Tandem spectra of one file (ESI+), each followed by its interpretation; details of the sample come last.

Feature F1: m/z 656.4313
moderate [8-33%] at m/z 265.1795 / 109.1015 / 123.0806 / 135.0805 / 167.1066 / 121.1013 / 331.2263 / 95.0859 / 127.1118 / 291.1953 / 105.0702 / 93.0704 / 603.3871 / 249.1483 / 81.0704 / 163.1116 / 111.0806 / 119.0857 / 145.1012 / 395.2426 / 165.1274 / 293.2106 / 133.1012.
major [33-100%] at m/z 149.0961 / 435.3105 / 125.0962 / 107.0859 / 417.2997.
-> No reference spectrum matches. Ranked ion formulas (unconfirmed): C42H58NO5+, score 0.62. If C42H58NO5+: fragment formulas: 435.3105 C26H43O5+, 417.2997 C26H41O4+, 293.2106 C18H29O3+, 291.1953 C18H27O3+, 265.1795 C16H25O3+, 249.1483 C15H21O3+, 167.1066 C10H15O2+, 165.1274 C11H17O+, 163.1116 C11H15O+, 149.0961 C10H13O+, 145.1012 C11H13+, 135.0805 C9H11O+, 133.1012 C10H13+, 127.1118 C8H15O+, 125.0962 C8H13O+, 123.0806 C8H11O+, 121.1013 C9H13+, 119.0857 C9H11+, 111.0806 C7H11O+, 109.1015 C8H13+, 107.0859 C8H11+, 105.0702 C8H9+, 95.0859 C7H11+, 93.0704 C7H9+, 81.0704 C6H9+. Retention time: 785 s.

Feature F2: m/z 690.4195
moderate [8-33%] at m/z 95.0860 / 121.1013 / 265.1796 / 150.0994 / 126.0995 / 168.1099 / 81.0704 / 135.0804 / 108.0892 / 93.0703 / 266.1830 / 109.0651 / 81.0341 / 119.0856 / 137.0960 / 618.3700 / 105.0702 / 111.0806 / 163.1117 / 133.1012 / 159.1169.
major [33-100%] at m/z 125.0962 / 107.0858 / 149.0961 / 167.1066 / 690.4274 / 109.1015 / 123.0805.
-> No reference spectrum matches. No confident formula. Small ions: 163.1117 C11H15O+, 159.1169 C12H15+, 149.0961 C10H13O+, 137.0960 C9H13O+, 135.0804 C9H11O+, 133.1012 C10H13+, 125.0962 C8H13O+, 123.0805 C8H11O+, 121.1013 C9H13+, 119.0856 C9H11+, 111.0806 C7H11O+, 109.1015 C8H13+, 109.0651 C7H9O+, 107.0858 C8H11+, 105.0702 C8H9+, 95.0860 C7H11+, 93.0703 C7H9+, 81.0704 C6H9+, 81.0341 C5H5O+. Retention time: 786 s.

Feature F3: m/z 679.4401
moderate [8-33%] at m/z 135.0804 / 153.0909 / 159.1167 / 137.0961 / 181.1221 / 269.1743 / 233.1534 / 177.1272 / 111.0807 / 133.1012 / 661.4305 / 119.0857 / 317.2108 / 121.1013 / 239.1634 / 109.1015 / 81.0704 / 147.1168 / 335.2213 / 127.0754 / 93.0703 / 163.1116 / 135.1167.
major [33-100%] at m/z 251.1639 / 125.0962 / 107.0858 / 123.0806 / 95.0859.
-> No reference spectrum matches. No confident formula. Losses from the precursor: H2O to 661.4305. Small ions: 163.1116 C11H15O+, 159.1167 C12H15+, 147.1168 C11H15+, 137.0961 C9H13O+, 135.1167 C10H15+, 135.0804 C9H11O+, 133.1012 C10H13+, 127.0754 C7H11O2+, 125.0962 C8H13O+, 123.0806 C8H11O+, 121.1013 C9H13+, 119.0857 C9H11+, 111.0807 C7H11O+, 109.1015 C8H13+, 107.0858 C8H11+, 95.0859 C7H11+, 93.0703 C7H9+, 81.0704 C6H9+. Retention time: 794 s.

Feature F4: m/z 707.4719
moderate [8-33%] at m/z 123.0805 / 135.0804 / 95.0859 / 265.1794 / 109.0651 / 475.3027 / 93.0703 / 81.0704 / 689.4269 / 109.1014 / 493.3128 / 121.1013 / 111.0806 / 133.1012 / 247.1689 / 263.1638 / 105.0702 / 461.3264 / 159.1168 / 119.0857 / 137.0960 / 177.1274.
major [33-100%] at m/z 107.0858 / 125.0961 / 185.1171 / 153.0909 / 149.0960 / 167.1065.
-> Likely formula C40H66O10 ([M+H]+, ion C40H67O10+). Confidence 0.74. Retention time: 798 s.
Ranked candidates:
  Nigericin, COC1CC(CC2CCC(C)C(C(C)C(=O)O)O2)OC2(OC(C)(C3CCC(C)(C4OC(C5OC(O)(CO)C(C)CC5C)CC4C)O3)CC2C)C1C as [M+H-H2O]+ (16%)
  COC1CC(CC2CCC(C)C(C(C)C(=O)O)O2)OC2(OC(C)(C3CCC(C)(C4OC(C5OC(C=O)C(C)CC5C)CC4C)O3)CC2C)C1C as [M+H]+ (5%)
  COC(=O)C(C)C1OC(CC2CC(O)C(C)C3(O2)OC(C)(C2CCC(C)(C4OC(C5OC(C=O)C(C)CC5C)CC4C)O2)CC3C)CCC1C as [M+H]+ (in silico) (4%)
  other (75%)
Assigned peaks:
  81.0704: C6H9+
  93.0703: C7H9+
  95.0859: C7H11+
  105.0702: C8H9+
  107.0858: C8H11+
  109.0651: C7H9O+
  109.1014: C8H13+
  111.0806: C7H11O+
  119.0857: C9H11+
  121.1013: C9H13+
  123.0805: C8H11O+
  125.0961: C8H13O+
  133.1012: C10H13+
  135.0804: C9H11O+
  137.0960: C9H13O+
  149.0960: C10H13O+
  153.0909: C9H13O2+
  159.1168: C12H15+
  167.1065: C10H15O2+
  177.1274: C12H17O+
  185.1171: C10H17O3+
  247.1689: C16H23O2+
  263.1638: C16H23O3+
  265.1794: C16H25O3+
  461.3264: C28H45O5+

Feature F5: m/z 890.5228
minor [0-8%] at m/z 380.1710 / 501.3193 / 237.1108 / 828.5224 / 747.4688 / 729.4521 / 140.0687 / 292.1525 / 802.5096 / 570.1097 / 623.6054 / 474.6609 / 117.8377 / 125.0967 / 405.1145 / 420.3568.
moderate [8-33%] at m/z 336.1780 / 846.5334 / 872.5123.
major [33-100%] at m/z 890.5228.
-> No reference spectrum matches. No confident formula. Losses from the precursor: H2O to 872.5123, CO2 to 846.5334. Retention time: 799 s.

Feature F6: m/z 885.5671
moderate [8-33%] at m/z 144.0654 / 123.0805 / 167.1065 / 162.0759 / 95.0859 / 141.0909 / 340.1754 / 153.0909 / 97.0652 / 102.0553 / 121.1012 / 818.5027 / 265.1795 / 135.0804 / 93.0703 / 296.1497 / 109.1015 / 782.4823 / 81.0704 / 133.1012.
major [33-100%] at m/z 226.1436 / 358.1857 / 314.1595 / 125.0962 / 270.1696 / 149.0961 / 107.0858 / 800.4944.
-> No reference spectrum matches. No confident formula. Small ions: 149.0961 C10H13O+, 144.0654 C6H10NO3+, 141.0909 C8H13O2+, 135.0804 C9H11O+, 133.1012 C10H13+, 125.0962 C8H13O+, 123.0805 C8H11O+, 121.1012 C9H13+, 109.1015 C8H13+, 107.0858 C8H11+, 102.0553 C4H8NO2+, 97.0652 C6H9O+, 95.0859 C7H11+, 93.0703 C7H9+, 81.0704 C6H9+. Retention time: 800 s.

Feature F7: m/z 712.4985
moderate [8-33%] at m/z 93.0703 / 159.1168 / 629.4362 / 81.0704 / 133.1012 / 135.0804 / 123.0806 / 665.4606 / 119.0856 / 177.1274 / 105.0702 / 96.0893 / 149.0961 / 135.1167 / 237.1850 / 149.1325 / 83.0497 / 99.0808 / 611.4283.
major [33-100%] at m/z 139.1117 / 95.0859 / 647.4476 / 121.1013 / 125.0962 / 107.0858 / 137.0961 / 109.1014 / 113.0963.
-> [M+NH4]+ of C39H66O10; a weak lead is CC1CC(C)C(O)(CO)OC1C1CC(C)C(C2(C)CCC(C3(C)CC(C)C4(OC(CC5CCC(C)C(C(C)C(=O)O)O5)CCC4C)O3)O2)O1 or something close to it. Confidence 0.50. Retention time: 801 s.
Assigned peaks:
  81.0704: C6H9+
  83.0497: C5H7O+
  93.0703: C7H9+
  95.0859: C7H11+
  99.0808: C6H11O+
  105.0702: C8H9+
  107.0858: C8H11+
  109.1014: C8H13+
  113.0963: C7H13O+
  119.0856: C9H11+
  121.1013: C9H13+
  123.0806: C8H11O+
  125.0962: C8H13O+
  133.1012: C10H13+
  135.0804: C9H11O+
  135.1167: C10H15+
  137.0961: C9H13O+
  139.1117: C9H15O+
  149.0961: C10H13O+
  149.1325: C11H17+
  159.1168: C12H15+
  177.1274: C12H17O+
  237.1850: C15H25O2+

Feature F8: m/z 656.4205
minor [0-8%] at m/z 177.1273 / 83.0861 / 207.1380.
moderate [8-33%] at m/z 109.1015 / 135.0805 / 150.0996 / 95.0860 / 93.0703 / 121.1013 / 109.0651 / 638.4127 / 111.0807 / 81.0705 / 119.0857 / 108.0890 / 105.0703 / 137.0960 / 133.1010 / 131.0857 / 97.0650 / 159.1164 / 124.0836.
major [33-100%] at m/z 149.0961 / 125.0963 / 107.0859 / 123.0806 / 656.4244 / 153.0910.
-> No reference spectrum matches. Ranked ion formulas (unconfirmed): C31H62NO13+, score 0.80; C44H54N3O2+, score 0.17. If C31H62NO13+: assigned ions: 638.4127 C31H60NO12+, 207.1380 C13H19O2+, 177.1273 C12H17O+, 159.1164 C12H15+, 153.0910 C9H13O2+, 149.0961 C10H13O+, 137.0960 C9H13O+, 135.0805 C9H11O+, 133.1010 C10H13+, 131.0857 C10H11+, 125.0963 C8H13O+, 123.0806 C8H11O+, 121.1013 C9H13+, 119.0857 C9H11+, 111.0807 C7H11O+, 109.1015 C8H13+, 109.0651 C7H9O+, 107.0859 C8H11+, 105.0703 C8H9+, 97.0650 C6H9O+, 95.0860 C7H11+, 93.0703 C7H9+, 83.0861 C6H11+, 81.0705 C6H9+. Retention time: 802 s.

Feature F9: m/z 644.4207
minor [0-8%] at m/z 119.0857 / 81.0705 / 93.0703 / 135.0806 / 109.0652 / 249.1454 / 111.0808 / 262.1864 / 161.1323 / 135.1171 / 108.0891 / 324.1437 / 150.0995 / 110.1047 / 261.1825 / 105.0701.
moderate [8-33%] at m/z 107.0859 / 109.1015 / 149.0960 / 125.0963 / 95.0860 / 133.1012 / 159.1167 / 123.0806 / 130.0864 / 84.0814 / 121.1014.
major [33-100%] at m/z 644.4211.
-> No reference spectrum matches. Ranked ion formulas (unconfirmed): C30H62NO13+, score 0.79; C43H54N3O2+, score 0.19. If C30H62NO13+: fragments: 161.1323 C12H17+, 159.1167 C12H15+, 149.0960 C10H13O+, 135.1171 C10H15+, 135.0806 C9H11O+, 133.1012 C10H13+, 130.0864 C6H12NO2+, 125.0963 C8H13O+, 123.0806 C8H11O+, 121.1014 C9H13+, 119.0857 C9H11+, 111.0808 C7H11O+, 109.1015 C8H13+, 109.0652 C7H9O+, 107.0859 C8H11+, 105.0701 C8H9+, 95.0860 C7H11+, 93.0703 C7H9+, 84.0814 C5H10N+, 81.0705 C6H9+. Retention time: 804 s.

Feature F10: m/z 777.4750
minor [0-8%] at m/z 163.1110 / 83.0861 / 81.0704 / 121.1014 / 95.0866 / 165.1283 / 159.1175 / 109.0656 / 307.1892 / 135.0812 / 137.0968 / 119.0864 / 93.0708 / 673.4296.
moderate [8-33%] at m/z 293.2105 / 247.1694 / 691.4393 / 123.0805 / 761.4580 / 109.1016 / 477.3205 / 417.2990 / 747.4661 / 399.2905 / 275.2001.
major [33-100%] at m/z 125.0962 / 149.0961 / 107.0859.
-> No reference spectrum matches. No confident formula. Losses from the precursor: CH2O to 747.4661. Small ions: 159.1175 C12H15+, 149.0961 C10H13O+, 125.0962 C8H13O+, 123.0805 C8H11O+, 121.1014 C9H13+, 109.1016 C8H13+, 107.0859 C8H11+, 83.0861 C6H11+, 81.0704 C6H9+. Retention time: 809 s.

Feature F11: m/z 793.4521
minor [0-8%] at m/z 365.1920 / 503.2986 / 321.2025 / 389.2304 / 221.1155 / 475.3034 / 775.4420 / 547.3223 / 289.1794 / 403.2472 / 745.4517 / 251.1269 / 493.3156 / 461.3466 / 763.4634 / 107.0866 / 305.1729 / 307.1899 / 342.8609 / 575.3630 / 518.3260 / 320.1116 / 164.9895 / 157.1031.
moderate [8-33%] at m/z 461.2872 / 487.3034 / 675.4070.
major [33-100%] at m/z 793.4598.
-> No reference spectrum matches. No confident formula. Losses from the precursor: H2O to 775.4420, CH4S to 745.4517. Retention time: 814 s.

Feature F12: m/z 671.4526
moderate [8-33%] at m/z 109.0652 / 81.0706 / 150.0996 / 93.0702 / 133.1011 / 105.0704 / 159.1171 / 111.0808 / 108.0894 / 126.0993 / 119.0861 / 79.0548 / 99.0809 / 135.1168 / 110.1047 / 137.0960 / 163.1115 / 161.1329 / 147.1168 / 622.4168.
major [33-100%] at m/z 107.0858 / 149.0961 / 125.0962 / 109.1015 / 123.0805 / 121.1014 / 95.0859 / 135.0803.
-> Ion formula probably C40H63O8+. This ion alone may not settle the call. Confidence 0.54. Retention time: 816 s.
Assigned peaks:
  79.0548: C6H7+
  81.0706: C6H9+
  93.0702: C7H9+
  95.0859: C7H11+
  99.0809: C6H11O+
  105.0704: C8H9+
  107.0858: C8H11+
  109.0652: C7H9O+
  109.1015: C8H13+
  111.0808: C7H11O+
  119.0861: C9H11+
  121.1014: C9H13+
  123.0805: C8H11O+
  125.0962: C8H13O+
  133.1011: C10H13+
  135.0803: C9H11O+
  135.1168: C10H15+
  137.0960: C9H13O+
  147.1168: C11H15+
  149.0961: C10H13O+
  159.1171: C12H15+
  161.1329: C12H17+
  163.1115: C11H15O+

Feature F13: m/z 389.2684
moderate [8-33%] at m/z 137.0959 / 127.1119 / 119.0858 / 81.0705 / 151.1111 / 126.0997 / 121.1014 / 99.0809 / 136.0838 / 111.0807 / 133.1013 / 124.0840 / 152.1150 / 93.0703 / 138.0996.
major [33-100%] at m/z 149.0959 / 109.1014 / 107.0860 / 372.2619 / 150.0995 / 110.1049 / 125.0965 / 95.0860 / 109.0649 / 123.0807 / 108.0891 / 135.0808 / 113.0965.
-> Ion formula probably C24H37O4+. Confidence 0.81. Retention time: 817 s.
Assigned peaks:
  81.0705: C6H9+
  93.0703: C7H9+
  95.0860: C7H11+
  99.0809: C6H11O+
  107.0860: C8H11+
  109.0649: C7H9O+
  109.1014: C8H13+
  111.0807: C7H11O+
  113.0965: C7H13O+
  119.0858: C9H11+
  121.1014: C9H13+
  123.0807: C8H11O+
  125.0965: C8H13O+
  127.1119: C8H15O+
  133.1013: C10H13+
  135.0808: C9H11O+
  137.0959: C9H13O+
  149.0959: C10H13O+
  151.1111: C10H15O+

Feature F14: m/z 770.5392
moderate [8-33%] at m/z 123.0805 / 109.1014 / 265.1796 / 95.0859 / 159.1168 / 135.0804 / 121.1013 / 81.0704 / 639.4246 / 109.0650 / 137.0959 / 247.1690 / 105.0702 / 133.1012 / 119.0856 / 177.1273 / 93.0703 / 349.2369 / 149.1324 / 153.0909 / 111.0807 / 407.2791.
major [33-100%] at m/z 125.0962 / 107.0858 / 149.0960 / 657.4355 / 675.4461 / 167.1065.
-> Likely formula C42H72O11 ([M+NH4]+, ion C42H76NO11+). Confidence 0.80. Retention time: 820 s.
Assigned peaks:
  81.0704: C6H9+
  93.0703: C7H9+
  95.0859: C7H11+
  105.0702: C8H9+
  107.0858: C8H11+
  109.0650: C7H9O+
  109.1014: C8H13+
  111.0807: C7H11O+
  119.0856: C9H11+
  121.1013: C9H13+
  123.0805: C8H11O+
  125.0962: C8H13O+
  133.1012: C10H13+
  135.0804: C9H11O+
  137.0959: C9H13O+
  149.0960: C10H13O+
  149.1324: C11H17+
  153.0909: C9H13O2+
  159.1168: C12H15+
  167.1065: C10H15O2+
  177.1273: C12H17O+
  247.1690: C16H23O2+
  265.1796: C16H25O3+
  349.2369: C21H33O4+
  407.2791: C24H39O5+
  657.4355: C39H61O8+
  675.4461: C39H63O9+ loss of C3H13NO2

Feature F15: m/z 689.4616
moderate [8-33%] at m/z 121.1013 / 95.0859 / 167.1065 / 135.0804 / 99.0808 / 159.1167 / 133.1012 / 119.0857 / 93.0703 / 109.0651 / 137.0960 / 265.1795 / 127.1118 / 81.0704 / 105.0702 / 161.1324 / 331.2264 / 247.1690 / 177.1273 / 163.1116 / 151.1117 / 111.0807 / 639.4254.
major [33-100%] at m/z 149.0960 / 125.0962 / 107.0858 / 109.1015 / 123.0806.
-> Composition C40H65O9+; not identified further. Confidence 0.94. Retention time: 820 s.
Ranked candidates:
  Nigericin, COC1CC(CC2CCC(C)C(C(C)C(=O)O)O2)OC2(OC(C)(C3CCC(C)(C4OC(C5OC(O)(CO)C(C)CC5C)CC4C)O3)CC2C)C1C as [M+H-2H2O]+ (29%)
  COC1CC(CC2CCC(C)C(C(C)C(=O)O)O2)OC2(OC(C)(C3CCC(C)(C4OC(C5OC(C=O)C(C)CC5C)CC4C)O3)CC2C)C1C as [M+H-H2O]+ (5%)
  other (66%)
Assigned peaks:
  81.0704: C6H9+
  93.0703: C7H9+
  95.0859: C7H11+
  99.0808: C6H11O+
  105.0702: C8H9+
  107.0858: C8H11+
  109.0651: C7H9O+
  109.1015: C8H13+
  111.0807: C7H11O+
  119.0857: C9H11+
  121.1013: C9H13+
  123.0806: C8H11O+
  125.0962: C8H13O+
  127.1118: C8H15O+
  133.1012: C10H13+
  135.0804: C9H11O+
  137.0960: C9H13O+
  149.0960: C10H13O+
  151.1117: C10H15O+
  159.1167: C12H15+
  161.1324: C12H17+
  163.1116: C11H15O+
  167.1065: C10H15O2+
  177.1273: C12H17O+
  247.1690: C16H23O2+
  265.1795: C16H25O3+
  331.2264: C21H31O3+
  639.4254: C39H59O7+ loss of CH6O2

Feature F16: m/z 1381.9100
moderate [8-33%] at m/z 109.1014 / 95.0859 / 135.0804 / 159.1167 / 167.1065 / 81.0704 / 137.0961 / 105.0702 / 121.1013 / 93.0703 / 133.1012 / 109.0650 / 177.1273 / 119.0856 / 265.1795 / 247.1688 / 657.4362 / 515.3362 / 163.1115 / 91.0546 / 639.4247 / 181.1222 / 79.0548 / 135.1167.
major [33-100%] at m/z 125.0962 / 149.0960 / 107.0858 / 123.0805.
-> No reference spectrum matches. No confident formula. Small ions: 159.1167 C12H15+, 149.0960 C10H13O+, 137.0961 C9H13O+, 135.1167 C10H15+, 135.0804 C9H11O+, 133.1012 C10H13+, 125.0962 C8H13O+, 123.0805 C8H11O+, 121.1013 C9H13+, 119.0856 C9H11+, 109.1014 C8H13+, 109.0650 C7H9O+, 107.0858 C8H11+, 105.0702 C8H9+, 95.0859 C7H11+, 93.0703 C7H9+, 91.0546 C7H7+, 81.0704 C6H9+, 79.0548 C6H7+. Retention time: 822 s.

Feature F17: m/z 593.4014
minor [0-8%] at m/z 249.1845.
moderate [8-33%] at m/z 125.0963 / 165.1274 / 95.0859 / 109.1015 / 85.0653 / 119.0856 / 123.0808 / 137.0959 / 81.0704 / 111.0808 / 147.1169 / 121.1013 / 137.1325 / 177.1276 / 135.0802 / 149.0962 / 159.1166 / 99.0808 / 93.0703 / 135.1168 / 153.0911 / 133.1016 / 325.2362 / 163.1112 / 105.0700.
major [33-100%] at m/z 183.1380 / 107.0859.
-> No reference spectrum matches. Ranked ion formulas (unconfirmed): C29H57N2O10+, score 0.32. Small ions: 165.1274 C11H17O+, 159.1166 C12H15+, 153.0911 C9H13O2+, 149.0962 C10H13O+, 147.1169 C11H15+, 137.1325 C10H17+, 137.0959 C9H13O+, 135.1168 C10H15+, 135.0802 C9H11O+, 133.1016 C10H13+, 125.0963 C8H13O+, 123.0808 C8H11O+, 121.1013 C9H13+, 119.0856 C9H11+, 111.0808 C7H11O+, 109.1015 C8H13+, 107.0859 C8H11+, 105.0700 C8H9+, 99.0808 C6H11O+, 95.0859 C7H11+, 93.0703 C7H9+, 85.0653 C5H9O+, 81.0704 C6H9+. Retention time: 827 s.

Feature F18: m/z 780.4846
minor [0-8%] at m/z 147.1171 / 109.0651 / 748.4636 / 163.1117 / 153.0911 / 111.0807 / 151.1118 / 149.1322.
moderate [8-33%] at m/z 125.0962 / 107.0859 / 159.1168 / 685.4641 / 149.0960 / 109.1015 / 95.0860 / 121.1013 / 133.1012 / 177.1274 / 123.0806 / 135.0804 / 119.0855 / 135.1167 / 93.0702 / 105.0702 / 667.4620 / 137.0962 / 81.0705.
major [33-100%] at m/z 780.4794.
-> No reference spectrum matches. No confident formula. Small ions: 163.1117 C11H15O+, 159.1168 C12H15+, 151.1118 C10H15O+, 149.1322 C11H17+, 149.0960 C10H13O+, 147.1171 C11H15+, 137.0962 C9H13O+, 135.1167 C10H15+, 135.0804 C9H11O+, 133.1012 C10H13+, 125.0962 C8H13O+, 123.0806 C8H11O+, 121.1013 C9H13+, 119.0855 C9H11+, 111.0807 C7H11O+, 109.1015 C8H13+, 109.0651 C7H9O+, 107.0859 C8H11+, 105.0702 C8H9+, 95.0860 C7H11+, 93.0702 C7H9+, 81.0705 C6H9+. Retention time: 832 s.

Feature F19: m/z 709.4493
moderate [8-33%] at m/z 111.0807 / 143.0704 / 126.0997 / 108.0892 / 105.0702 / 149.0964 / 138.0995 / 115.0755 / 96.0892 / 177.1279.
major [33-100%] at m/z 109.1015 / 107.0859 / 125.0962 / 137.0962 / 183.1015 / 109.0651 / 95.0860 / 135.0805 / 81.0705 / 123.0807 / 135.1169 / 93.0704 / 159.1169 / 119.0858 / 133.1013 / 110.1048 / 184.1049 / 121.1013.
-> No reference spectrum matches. Ranked ion formulas (unconfirmed): C37H66NaO11+, score 0.30. Small ions: 159.1169 C12H15+, 149.0964 C10H13O+, 143.0704 C7H11O3+, 137.0962 C9H13O+, 135.1169 C10H15+, 135.0805 C9H11O+, 133.1013 C10H13+, 125.0962 C8H13O+, 123.0807 C8H11O+, 121.1013 C9H13+, 119.0858 C9H11+, 115.0755 C6H11O2+, 111.0807 C7H11O+, 109.1015 C8H13+, 109.0651 C7H9O+, 107.0859 C8H11+, 105.0702 C8H9+, 95.0860 C7H11+, 93.0704 C7H9+, 81.0705 C6H9+. Retention time: 833 s.

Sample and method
Source: Streptomyces sp. 11-1-2
Mass spectrometer: Q Exactive
Preparation in this study: Agar plate cultures extracted with ethyl acetate, dried, redissolved in methanol; Vanquish UHPLC, C18 column, water/acetonitrile with formic acid gradient, Q Exactive Orbitrap, mixed polarity mode.
Strain: 11-1-2
Time: 14 days
Material: agar culture ethyl acetate extract
Genotype: wild type
Medium: yeast extract-malt extract-starch agar
Data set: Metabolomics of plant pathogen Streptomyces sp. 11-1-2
Tags: Streptomyces, Phytotoxin, Plant pathogen, metabolomics
